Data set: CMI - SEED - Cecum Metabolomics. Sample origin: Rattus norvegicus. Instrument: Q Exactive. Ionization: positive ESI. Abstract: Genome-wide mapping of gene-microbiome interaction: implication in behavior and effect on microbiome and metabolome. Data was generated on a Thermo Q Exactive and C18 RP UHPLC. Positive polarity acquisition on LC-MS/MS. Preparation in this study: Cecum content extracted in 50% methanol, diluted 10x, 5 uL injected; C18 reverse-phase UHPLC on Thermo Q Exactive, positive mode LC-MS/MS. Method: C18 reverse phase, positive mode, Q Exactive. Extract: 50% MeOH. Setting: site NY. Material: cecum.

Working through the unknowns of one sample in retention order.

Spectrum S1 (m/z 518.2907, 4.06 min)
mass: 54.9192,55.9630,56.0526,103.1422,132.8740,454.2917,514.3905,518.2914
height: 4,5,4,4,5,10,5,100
Tentative composition C27H45NNaO5S+. This scan alone may not settle the call.

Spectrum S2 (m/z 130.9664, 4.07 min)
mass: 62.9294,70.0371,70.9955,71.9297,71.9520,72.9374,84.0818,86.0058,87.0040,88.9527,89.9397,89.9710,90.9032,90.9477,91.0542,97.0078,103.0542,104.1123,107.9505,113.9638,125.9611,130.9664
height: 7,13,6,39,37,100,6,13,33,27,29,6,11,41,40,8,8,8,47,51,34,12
Reads as inorganic or metal-containing ion. Estimated probability 0.80.

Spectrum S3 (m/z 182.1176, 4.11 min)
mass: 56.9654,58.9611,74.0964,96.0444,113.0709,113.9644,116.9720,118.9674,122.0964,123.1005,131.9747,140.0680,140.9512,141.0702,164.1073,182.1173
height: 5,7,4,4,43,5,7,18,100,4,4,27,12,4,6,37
Ion C10H16NO2+, likely [M+H]+ of C10H15NO2; structure open.

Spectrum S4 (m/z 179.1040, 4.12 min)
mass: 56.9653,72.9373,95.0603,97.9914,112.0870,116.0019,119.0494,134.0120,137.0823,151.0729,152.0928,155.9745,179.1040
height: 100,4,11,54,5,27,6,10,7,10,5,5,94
Tentative composition C9H16NaO2+. Another ion of the same compound would help confirm this. Much of the strong signal is not assigned to this ion.

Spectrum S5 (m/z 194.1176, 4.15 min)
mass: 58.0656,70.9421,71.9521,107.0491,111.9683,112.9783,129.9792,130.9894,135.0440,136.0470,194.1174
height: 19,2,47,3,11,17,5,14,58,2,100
Ion C11H16NO2+, likely [M]+ of C11H16NO2; structure open.

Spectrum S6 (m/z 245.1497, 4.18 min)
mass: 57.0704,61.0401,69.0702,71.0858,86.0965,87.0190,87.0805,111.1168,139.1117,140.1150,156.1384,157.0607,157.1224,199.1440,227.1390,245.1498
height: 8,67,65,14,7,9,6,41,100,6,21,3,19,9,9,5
[M+H]+ of C11H20N2O4; best candidate, uncertain: 2-(carbamoylcarbamoyl)-2-ethyl-3-methylhexanoic acid, CCCC(C)C(CC)(C(=O)O)C(=O)NC(N)=O. Estimated probability 0.67.
Candidates for C11H20N2O4 [M+H]+, with the chance of each: 2-(carbamoylcarbamoyl)-2-ethyl-3-methylhexanoic acid, CCCC(C)C(CC)(C(=O)O)C(=O)NC(N)=O 67%; something else 33%
Peaks: 57.0704: C4H9+; 69.0702: C5H9+; 71.0858: C5H11+; 86.0965: C5H12N+; 87.0190: C2H3N2O2+; 87.0805: C5H11O+; 111.1168: C8H15+; 139.1117: C9H15O+; 156.1384: C9H18NO+; 157.1224: C9H17O2+; 199.1440: C10H19N2O2+; 227.1390: C11H19N2O3+; 245.1498: C11H21N2O4+ precursor

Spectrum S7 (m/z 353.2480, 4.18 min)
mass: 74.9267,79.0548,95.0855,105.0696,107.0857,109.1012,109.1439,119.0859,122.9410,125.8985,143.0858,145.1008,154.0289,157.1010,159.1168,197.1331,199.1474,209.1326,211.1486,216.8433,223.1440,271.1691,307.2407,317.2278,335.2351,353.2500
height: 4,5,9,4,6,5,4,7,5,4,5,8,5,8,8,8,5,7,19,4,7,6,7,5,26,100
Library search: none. No formula scored well. Precursor loses 2 H2O to 317.2278. Small ions: 159.1168 C12H15+, 157.1010 C12H13+, 145.1008 C11H13+, 143.0858 C11H11+, 119.0859 C9H11+, 109.1012 C8H13+, 107.0857 C8H11+, 105.0696 C8H9+, 95.0855 C7H11+, 79.0548 C6H7+.

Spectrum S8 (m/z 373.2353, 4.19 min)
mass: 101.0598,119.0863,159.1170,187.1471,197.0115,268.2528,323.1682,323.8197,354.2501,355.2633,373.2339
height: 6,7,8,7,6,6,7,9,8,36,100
Tentative composition C21H34NaO4+. This scan alone may not settle the call.

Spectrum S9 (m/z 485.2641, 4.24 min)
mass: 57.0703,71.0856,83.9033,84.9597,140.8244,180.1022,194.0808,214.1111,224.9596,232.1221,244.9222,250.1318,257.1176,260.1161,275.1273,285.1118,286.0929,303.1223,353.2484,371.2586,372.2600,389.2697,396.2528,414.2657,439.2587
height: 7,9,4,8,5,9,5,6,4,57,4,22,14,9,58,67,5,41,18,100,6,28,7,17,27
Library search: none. No formula scored well. Precursor loses CH2O2 to 439.2587. Small ions: 71.0856 C5H11+, 57.0703 C4H9+.

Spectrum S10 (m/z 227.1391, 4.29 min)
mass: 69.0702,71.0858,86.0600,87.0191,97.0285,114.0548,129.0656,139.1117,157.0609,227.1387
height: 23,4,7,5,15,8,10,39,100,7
[M+H]+ of C11H18N2O3, probably pentobarbital, CCCC(C)C1(CC)C(=O)NC(=O)NC1=O. Likely class: Diazines. Estimated probability 0.83.
Candidates for C11H18N2O3 [M+H]+, with the chance of each: pentobarbital, CCCC(C)C1(CC)C(=O)NC(=O)NC1=O 83%; 5-ethyl-5-pentan-3-yl-1,3-diazinane-2,4,6-trione, CCC(CC)C1(CC)C(=O)NC(=O)NC1=O 4%; Amobarbital, CCC1(CCC(C)C)C(=O)N=C(O)NC1=O 3%; something else 10%
Peaks: 69.0702: C5H9+; 86.0600: C4H8NO+; 87.0191: C2H3N2O2+; 97.0285: C5H5O2+; 114.0548: C5H8NO2+; 129.0656: C5H9N2O2+; 139.1117: C9H15O+; 157.0609: C6H9N2O3+ (piece *C1(CC)C(=O)NC(=O)NC1=O); 227.1387: C11H19N2O3+ precursor

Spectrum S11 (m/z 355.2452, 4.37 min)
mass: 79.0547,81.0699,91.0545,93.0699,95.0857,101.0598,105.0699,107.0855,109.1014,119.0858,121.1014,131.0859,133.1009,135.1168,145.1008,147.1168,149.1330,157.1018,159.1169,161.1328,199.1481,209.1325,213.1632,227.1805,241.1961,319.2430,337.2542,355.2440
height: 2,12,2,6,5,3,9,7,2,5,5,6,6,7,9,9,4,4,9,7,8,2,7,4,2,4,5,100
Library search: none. Tentative formulas, best first: C18H36NaO5+, score 0.09. Small ions: 161.1328 C12H17+, 159.1169 C12H15+, 149.1330 C11H17+, 147.1168 C11H15+, 145.1008 C11H13+, 135.1168 C10H15+, 133.1009 C10H13+, 131.0859 C10H11+, 121.1014 C9H13+, 119.0858 C9H11+, 109.1014 C8H13+, 107.0855 C8H11+, 105.0699 C8H9+, 101.0598 C5H9O2+, 95.0857 C7H11+, 93.0699 C7H9+, 91.0545 C7H7+, 81.0699 C6H9+, 79.0547 C6H7+. Possible markers: 91.0545 (benzyl or tropylium).

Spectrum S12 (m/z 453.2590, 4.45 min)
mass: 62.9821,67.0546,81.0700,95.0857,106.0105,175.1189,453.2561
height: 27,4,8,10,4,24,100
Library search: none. No formula scored well. Small ions: 95.0857 C7H11+, 81.0700 C6H9+, 67.0546 C5H7+.

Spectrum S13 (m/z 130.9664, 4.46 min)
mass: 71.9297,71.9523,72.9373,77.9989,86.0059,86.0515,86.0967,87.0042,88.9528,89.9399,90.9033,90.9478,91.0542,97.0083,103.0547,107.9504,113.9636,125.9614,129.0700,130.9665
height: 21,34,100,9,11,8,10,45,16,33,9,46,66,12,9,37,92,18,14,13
Reads as inorganic or metal-containing ion. Estimated probability 0.80.

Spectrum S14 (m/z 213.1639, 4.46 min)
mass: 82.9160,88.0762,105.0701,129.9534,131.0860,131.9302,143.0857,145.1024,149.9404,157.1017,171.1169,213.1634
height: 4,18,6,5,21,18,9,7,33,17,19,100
The ion is C16H21+.

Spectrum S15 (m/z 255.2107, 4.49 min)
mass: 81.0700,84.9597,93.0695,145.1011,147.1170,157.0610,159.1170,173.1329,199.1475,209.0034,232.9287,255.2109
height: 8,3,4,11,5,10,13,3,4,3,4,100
The ion is C19H27+. Likely class: Steroids and steroid derivatives. Estimated probability 1.00.
Candidates for C19H30O2 [M+H-2H2O]+, with the chance of each: 4-Androstenediol, CC12CCC(O)C=C1CCC1C2CCC2(C)C(O)CCC12 30%; CC12C=CCC1C1C(O)CC3CC(O)CCC3(C)C1CC2 11%; something else 59%
Peaks: 81.0700: C6H9+; 93.0695: C7H9+; 145.1011: C11H13+; 147.1170: C11H15+; 159.1170: C12H15+; 173.1329: C13H17+; 199.1475: C15H19+; 255.2109: C19H27+ precursor
